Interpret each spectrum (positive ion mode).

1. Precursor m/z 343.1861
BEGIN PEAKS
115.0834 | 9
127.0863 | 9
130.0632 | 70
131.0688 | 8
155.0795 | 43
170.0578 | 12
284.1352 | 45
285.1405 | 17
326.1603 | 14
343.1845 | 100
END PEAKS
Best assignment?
Likely formula C17H22N6O2 ([M+H]+, ion C17H23N6O2+). This scan alone may not settle the call. Confidence 0.88. RT 1.0 min.
Peaks: 127.0863 = C6H11N2O+; 155.0795 = C5H9N5O+•; 170.0578 = C9H6N4+•; 284.1352 = C14H16N6O+•; 326.1603 = C17H20N5O2+ loss of NH3; 343.1845 = C17H23N6O2+ precursor
Chance of each structure for C17H22N6O2 [M+H]+: NC(N)=NCCCC1NC(=O)C(Cc2c[nH]c3ccccc23)NC1=O 0.45; other 0.55

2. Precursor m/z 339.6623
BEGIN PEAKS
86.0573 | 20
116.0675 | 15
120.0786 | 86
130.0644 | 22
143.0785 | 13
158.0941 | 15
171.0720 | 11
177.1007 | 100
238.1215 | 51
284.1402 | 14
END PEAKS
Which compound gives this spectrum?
Fragments with one fitting formula: 130.0644 C9H8N+. Possible markers: 130.0644 (indole methylene). RT 1.0 min.

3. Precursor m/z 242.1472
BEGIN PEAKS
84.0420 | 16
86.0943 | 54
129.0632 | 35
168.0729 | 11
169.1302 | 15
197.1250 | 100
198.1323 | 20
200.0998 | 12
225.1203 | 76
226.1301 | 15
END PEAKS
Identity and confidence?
Losses from the precursor: NH3 to 225.1203, C3H6 to 200.0998, CH3NO to 197.1250. RT 1.0 min.

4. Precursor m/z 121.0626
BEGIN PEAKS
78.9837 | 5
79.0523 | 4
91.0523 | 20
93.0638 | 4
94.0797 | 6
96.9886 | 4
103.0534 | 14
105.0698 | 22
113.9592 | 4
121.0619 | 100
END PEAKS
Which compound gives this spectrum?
Losses from the precursor: CH2O to 91.0523, C2H2O to 79.0523. Fragments with one fitting formula: 103.0534 C8H7+. RT 1.1 min.

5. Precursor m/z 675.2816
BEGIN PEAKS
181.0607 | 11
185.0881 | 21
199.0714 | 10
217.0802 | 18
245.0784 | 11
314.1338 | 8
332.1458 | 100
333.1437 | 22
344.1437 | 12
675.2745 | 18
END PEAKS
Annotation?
Likely formula C27H42N6O14 ([M+H]+, ion C27H43N6O14+). Class: Polypeptides. This scan alone may not settle the call. Confidence 0.91. RT 1.1 min.
Peaks: 181.0607 = C8H9N2O3+; 217.0802 = C8H13N2O5+; 314.1338 = C13H20N3O6+

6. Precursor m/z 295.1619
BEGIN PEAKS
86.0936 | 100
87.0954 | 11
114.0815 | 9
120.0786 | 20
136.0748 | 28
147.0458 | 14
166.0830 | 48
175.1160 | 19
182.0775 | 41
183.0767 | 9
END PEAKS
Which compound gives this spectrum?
Not annotated. RT 1.2 min.

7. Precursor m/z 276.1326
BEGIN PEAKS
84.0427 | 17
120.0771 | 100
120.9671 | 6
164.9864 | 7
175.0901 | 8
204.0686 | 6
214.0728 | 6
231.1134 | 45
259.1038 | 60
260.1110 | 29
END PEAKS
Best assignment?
Likely formula C14H17N3O3 ([M+H]+, ion C14H18N3O3+). This scan alone may not settle the call. Confidence 0.83. RT 1.2 min.
Peaks: 120.0771 = C3H10N3O2+; 231.1134 = C13H15N2O2+ loss of CH3NO

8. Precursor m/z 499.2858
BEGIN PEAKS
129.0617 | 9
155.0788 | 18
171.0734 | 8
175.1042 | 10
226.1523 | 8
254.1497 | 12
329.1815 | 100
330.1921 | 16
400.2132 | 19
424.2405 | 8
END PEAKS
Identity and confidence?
Tentative composition C22H39N6O7+. This scan alone may not settle the call. Confidence 0.75. RT 1.2 min.
Peaks: 155.0788 = C5H9N5O+•; 254.1497 = C12H20N3O3+; 329.1815 = C14H25N4O5+; 424.2405 = C21H34N3O6+ loss of CH5N3O
Chance of each structure for C22H38N6O7 [M+H]+: CC(NC(=O)C(N)C(C)C)C(=O)N1CCCC1C(=O)NCC(=O)NC(C(=O)NCC(=O)O)C(C)C 0.12; CCC(C)C(NC(=O)CN)C(=O)N1CCCC1C(=O)NCC(=O)NC(C(=O)NCC(=O)O)C(C)C 0.06; other 0.82

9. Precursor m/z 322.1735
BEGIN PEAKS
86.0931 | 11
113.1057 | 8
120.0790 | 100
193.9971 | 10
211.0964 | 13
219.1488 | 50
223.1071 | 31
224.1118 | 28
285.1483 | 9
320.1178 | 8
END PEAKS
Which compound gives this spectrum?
Likely formula C16H23N3O4 ([M+H]+, ion C16H24N3O4+). This scan alone may not settle the call. Confidence 0.86. RT 1.2 min.
Peaks: 211.0964 = C11H15O4+; 219.1488 = C13H19N2O+; 223.1071 = C11H15N2O3+ loss of C5H9NO
Chance of each structure for C16H23N3O4 [M+H]+: Phe-Val-Gly, CC(C)C(NC(=O)C(N)Cc1ccccc1)C(=O)NCC(=O)O 0.16; Val-Phe-Gly, CC(C)C(N)C(=O)NC(Cc1ccccc1)C(=O)NCC(=O)O 0.04; other 0.80

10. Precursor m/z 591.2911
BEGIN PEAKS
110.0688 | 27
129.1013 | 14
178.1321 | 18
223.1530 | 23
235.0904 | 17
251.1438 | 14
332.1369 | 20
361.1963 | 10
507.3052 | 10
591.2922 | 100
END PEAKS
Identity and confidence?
Unknown. RT 1.3 min.

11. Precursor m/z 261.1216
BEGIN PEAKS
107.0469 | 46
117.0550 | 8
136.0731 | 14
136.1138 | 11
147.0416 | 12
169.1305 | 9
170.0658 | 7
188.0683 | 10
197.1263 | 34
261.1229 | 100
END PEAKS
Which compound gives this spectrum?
Ion formula C14H17N2O3+; adduct and structure open. This scan alone may not settle the call. Some main peaks are unassigned, so the spectrum may be mixed. RT 1.3 min.

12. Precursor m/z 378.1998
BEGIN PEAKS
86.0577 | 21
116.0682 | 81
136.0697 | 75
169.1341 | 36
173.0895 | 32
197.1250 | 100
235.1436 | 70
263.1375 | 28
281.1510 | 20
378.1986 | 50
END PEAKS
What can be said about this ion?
Tentative composition C19H28N3O5+. This scan alone may not settle the call. RT 1.4 min.

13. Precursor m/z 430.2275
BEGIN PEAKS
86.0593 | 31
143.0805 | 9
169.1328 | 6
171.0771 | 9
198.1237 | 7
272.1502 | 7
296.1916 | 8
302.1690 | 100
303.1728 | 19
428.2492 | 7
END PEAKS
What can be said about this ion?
Likely formula C18H31N5O7 ([M+H]+, ion C18H32N5O7+). Class: Carboxylic acids and derivatives. This scan alone may not settle the call. Confidence 0.85. RT 1.4 min.
Peaks: 86.0593 = C4H8NO+; 143.0805 = C6H11N2O2+; 169.1328 = C9H17N2O+; 171.0771 = C7H11N2O3+; 198.1237 = C9H16N3O2+; 272.1502 = C13H22NO5+; 296.1916 = C10H26N5O5+; 302.1690 = C13H24N3O5+

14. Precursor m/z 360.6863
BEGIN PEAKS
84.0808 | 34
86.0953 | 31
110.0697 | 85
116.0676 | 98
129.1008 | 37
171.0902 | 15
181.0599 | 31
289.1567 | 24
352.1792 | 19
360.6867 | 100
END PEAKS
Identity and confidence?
Fragments with one fitting formula: 86.0953 C5H12N+, 84.0808 C5H10N+. Possible markers: 86.0953 (leucine or isoleucine immonium), 84.0808 (lysine or pipecolate immonium). RT 1.5 min.

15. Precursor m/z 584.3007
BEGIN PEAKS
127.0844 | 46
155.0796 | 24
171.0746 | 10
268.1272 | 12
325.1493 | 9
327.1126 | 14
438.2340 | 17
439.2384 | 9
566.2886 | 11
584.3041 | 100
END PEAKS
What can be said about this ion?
Likely formula C25H41N7O9 ([M+H]+, ion C25H42N7O9+). This scan alone may not settle the call. Confidence 0.73. RT 1.5 min.
Peaks: 155.0796 = C5H9N5O+•; 268.1272 = C12H18N3O4+; 327.1126 = C9H19N4O9+; 438.2340 = C20H32N5O6+; 439.2384 = C17H35N4O9+; 566.2886 = C25H40N7O8+ loss of H2O; 584.3041 = C25H42N7O9+ precursor

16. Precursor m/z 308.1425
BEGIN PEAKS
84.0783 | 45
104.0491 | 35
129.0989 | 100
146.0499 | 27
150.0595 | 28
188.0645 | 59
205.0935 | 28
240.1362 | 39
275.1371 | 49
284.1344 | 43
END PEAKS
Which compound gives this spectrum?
Fragments with one fitting formula: 104.0491 C7H6N+. RT 1.5 min.

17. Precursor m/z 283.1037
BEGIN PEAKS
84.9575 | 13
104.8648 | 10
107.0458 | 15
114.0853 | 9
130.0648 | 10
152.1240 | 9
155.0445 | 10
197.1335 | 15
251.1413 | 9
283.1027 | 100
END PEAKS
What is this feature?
Tentative composition C14H16N2NaO3+. This ion alone may not settle the call. RT 1.5 min.

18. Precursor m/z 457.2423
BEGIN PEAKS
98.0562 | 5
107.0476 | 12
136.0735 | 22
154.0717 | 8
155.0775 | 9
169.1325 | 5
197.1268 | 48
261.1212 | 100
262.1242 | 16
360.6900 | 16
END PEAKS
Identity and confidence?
Tentatively Mabetailiamide, CC(C)C1NC(=O)C2CCCN2C(=O)C(Cc2ccc(O)cc2)NC(=O)C2CCCN2C1=O or a related isomer (C24H32N4O5, [M+H]+). Class: Carboxylic acids and derivatives. Confidence 0.57. RT 1.6 min.
Peaks: 154.0717 = C4H12NO5+; 169.1325 = C9H17N2O+; 197.1268 = C10H17N2O2+; 261.1212 = C14H17N2O3+
Chance of each structure for C24H32N4O5 [M+H]+: Mabetailiamide, CC(C)C1NC(=O)C2CCCN2C(=O)C(Cc2ccc(O)cc2)NC(=O)C2CCCN2C1=O 0.57; other 0.43

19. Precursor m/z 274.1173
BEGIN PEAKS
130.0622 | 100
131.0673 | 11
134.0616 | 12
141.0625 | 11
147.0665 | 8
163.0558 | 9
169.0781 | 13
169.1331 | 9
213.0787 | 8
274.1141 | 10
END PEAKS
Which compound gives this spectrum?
Likely formula C14H15N3O3 ([M+H]+, ion C14H16N3O3+). This scan alone may not settle the call. Confidence 0.75. RT 1.6 min.

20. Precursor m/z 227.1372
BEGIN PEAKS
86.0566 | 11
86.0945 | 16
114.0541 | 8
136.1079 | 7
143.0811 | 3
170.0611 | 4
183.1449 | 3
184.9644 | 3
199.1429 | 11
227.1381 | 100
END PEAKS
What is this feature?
Tentative composition C11H19N2O3+. This scan alone may not settle the call. RT 1.6 min.

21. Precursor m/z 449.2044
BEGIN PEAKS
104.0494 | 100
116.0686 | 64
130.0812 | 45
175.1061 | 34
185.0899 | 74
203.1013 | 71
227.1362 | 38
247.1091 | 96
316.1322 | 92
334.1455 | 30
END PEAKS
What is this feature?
Tentatively CSCCC(NC(=O)C(NC(=O)C(N)C(C)O)C(C)O)C(=O)N1CCCC1C(=O)O or a related isomer (C18H32N4O7S, [M+H]+). Class: Carboxylic acids and derivatives. Confidence 0.55. RT 1.6 min.
Peaks: 104.0494 = C7H6N+; 175.1061 = C7H15N2O3+; 203.1013 = C8H15N2O4+; 247.1091 = C10H19N2O3S+; 316.1322 = C13H22N3O4S+
Chance of each structure for C18H32N4O7S [M+H]+: CSCCC(NC(=O)C(NC(=O)C(N)C(C)O)C(C)O)C(=O)N1CCCC1C(=O)O 0.55; other 0.45

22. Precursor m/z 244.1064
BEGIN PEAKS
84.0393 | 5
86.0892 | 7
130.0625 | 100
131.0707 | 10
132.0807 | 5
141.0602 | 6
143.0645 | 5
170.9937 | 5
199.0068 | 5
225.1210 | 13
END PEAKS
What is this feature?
Tentative composition C13H14N3O2+. This scan alone may not settle the call. RT 1.7 min.

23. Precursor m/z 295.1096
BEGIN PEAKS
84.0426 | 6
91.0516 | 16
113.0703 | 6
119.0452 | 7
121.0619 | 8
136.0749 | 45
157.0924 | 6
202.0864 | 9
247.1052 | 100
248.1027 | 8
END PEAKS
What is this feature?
Tentative composition C14H19N2O3S+. This scan alone may not settle the call. Confidence 0.65. RT 1.7 min.
Peaks: 113.0703 = C5H9N2O+; 119.0452 = C3H7N2O3+; 136.0749 = C8H10NO+; 202.0864 = C12H12NO2+ loss of C2H7NOS; 247.1052 = C13H15N2O3+ loss of CH4S
Chance of each structure for C14H18N2O3S [M+H]+: CSCCC1NC(=O)C(Cc2ccc(O)cc2)NC1=O 0.30; other 0.70

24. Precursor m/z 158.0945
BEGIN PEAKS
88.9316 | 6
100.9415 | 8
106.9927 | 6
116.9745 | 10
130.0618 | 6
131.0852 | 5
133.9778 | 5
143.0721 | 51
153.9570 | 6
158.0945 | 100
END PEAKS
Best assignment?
Losses from the precursor: C2H4 to 130.0618. Fragments with one fitting formula: 131.0852 C10H11+. RT 1.7 min.

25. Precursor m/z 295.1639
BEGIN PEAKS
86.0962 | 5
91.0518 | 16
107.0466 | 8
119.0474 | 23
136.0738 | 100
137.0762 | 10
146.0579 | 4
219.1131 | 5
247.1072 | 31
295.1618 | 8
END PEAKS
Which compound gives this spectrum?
Likely H-Tyr-Leu-OH, CC(C)CC(NC(=O)C(N)Cc1ccc(O)cc1)C(=O)O or a close isomer (C15H22N2O4, [M+H]+). Class: Carboxylic acids and derivatives. Confidence 0.85. RT 1.7 min.
Peaks: 86.0962 = C5H12N+; 219.1131 = C12H15N2O2+ loss of C3H8O2; 247.1072 = C13H15N2O3+ loss of C2H8O; 295.1618 = C15H23N2O4+ precursor

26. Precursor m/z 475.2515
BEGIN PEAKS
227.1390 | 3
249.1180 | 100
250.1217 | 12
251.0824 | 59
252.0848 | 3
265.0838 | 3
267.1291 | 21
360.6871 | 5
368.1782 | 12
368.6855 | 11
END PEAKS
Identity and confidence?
Ion formula C22H36N4NaO6+; adduct and structure open. This scan alone may not settle the call. Confidence 0.92. RT 1.9 min.

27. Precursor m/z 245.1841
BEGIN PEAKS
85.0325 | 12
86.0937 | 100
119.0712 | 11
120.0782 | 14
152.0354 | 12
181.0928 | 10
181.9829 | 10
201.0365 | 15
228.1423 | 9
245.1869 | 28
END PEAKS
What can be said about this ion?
Ion formula C12H25N2O3+; adduct and structure open. This scan alone may not settle the call. Some main peaks are unassigned, so the spectrum may be mixed. RT 1.9 min.

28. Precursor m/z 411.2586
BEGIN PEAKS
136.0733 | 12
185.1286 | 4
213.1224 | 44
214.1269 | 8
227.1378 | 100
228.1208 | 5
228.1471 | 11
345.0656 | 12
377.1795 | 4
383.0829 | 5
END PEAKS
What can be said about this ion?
Likely formula C20H34N4O5 ([M+H]+, ion C20H35N4O5+). Confidence 0.80. RT 1.9 min.
Peaks: 213.1224 = C10H17N2O3+; 227.1378 = C11H19N2O3+

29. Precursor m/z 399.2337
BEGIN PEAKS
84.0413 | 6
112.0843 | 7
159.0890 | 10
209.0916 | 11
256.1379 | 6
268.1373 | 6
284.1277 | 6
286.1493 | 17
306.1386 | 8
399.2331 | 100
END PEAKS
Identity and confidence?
Likely formula C17H30N6O5 ([M+H]+, ion C17H31N6O5+). This scan alone may not settle the call. Confidence 0.71. RT 1.9 min.
Peaks: 209.0916 = C10H13N2O3+; 256.1379 = C10H18N5O3+; 284.1277 = C15H16N4O2+•; 286.1493 = C11H20N5O4+; 399.2331 = C17H31N6O5+ precursor

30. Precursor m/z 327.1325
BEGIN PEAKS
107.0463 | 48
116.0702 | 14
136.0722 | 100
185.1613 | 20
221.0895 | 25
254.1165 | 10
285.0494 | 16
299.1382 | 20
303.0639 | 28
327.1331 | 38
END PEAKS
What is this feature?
Ion formula C18H19N2O4+; adduct and structure open. This scan alone may not settle the call. RT 1.9 min.

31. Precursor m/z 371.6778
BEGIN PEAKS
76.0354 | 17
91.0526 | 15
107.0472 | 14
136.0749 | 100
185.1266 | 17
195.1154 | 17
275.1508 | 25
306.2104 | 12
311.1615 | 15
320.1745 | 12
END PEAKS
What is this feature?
No confident match or formula. RT 2.0 min.

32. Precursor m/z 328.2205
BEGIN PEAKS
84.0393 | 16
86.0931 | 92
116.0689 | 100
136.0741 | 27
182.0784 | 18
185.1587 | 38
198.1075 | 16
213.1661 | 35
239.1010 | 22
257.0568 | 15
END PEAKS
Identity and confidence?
Ion formula C16H30N3O4+; adduct and structure open. This scan alone may not settle the call. Some main peaks are unassigned, so the spectrum may be mixed. RT 2.0 min.

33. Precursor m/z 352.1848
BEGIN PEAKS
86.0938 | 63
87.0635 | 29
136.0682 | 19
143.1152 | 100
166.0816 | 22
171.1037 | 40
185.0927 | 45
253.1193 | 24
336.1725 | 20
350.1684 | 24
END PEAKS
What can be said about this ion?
Ion formula C17H26N3O5+; adduct and structure open. This scan alone may not settle the call. RT 2.0 min.

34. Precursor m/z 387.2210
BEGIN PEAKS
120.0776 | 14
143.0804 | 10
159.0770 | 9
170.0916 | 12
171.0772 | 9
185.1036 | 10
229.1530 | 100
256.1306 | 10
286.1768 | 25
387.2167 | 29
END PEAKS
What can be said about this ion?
Likely formula C17H30N4O6 ([M+H]+, ion C17H31N4O6+). Class: Polypeptides. This scan alone may not settle the call. Confidence 0.89. RT 2.0 min.
Peaks: 143.0804 = C6H11N2O2+; 159.0770 = C6H11N2O3+; 170.0916 = C7H12N3O2+; 171.0772 = C7H11N2O3+; 185.1036 = C7H13N4O2+; 229.1530 = C11H21N2O3+
Chance of each structure for C17H30N4O6 [M+H]+: CCC(C)C(NC(=O)C1CCCN1C(=O)CNC(=O)C(N)C(C)O)C(=O)O (in silico) 0.09; CC(C)CC(NC(=O)C1CCCN1C(=O)CNC(=O)C(N)C(C)O)C(=O)O (in silico) 0.07; other 0.84

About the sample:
Organism listed for the study: Homo sapiens
Acquired on: maXis
Setting: anaerobic
Medium: brain heart infusion broth
Extract: SPE, 100% methanol elution
Material: culture supernatant
Method: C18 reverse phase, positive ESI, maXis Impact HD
Strain: Catabacter hongkongensis AB8 9
Dataset: HMP cultures full set
